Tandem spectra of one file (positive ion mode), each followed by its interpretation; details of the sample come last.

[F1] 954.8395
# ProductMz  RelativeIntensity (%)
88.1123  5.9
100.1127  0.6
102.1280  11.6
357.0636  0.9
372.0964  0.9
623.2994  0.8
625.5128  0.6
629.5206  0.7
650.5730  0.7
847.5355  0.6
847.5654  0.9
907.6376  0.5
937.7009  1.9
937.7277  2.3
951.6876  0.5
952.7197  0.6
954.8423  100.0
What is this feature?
Low-mass fragments fit 102.1280 C6H16N+, 100.1127 C6H14N+, 88.1123 C5H14N+. Formula: undetermined. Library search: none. Eluted at 10.1 min.

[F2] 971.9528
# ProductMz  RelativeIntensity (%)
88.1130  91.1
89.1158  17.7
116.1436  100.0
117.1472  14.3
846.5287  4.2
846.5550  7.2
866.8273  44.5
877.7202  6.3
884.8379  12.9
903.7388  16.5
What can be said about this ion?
Low-mass fragments fit 116.1436 C7H18N+, 88.1130 C5H14N+. Formula: undetermined. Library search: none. Eluted at 10.2 min.

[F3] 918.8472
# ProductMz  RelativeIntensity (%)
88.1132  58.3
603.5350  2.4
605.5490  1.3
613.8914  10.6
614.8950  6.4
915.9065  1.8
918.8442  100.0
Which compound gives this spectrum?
Ion formula probably C58H112NO6+. Eluted at 10.3 min.

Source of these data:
Organism: Homo sapiens
Sample metadata: clinical group: scleroderma with PAH; method: reversed-phase LC-MS, positive mode, QTOF; material: plasma; treatment: rest
Project: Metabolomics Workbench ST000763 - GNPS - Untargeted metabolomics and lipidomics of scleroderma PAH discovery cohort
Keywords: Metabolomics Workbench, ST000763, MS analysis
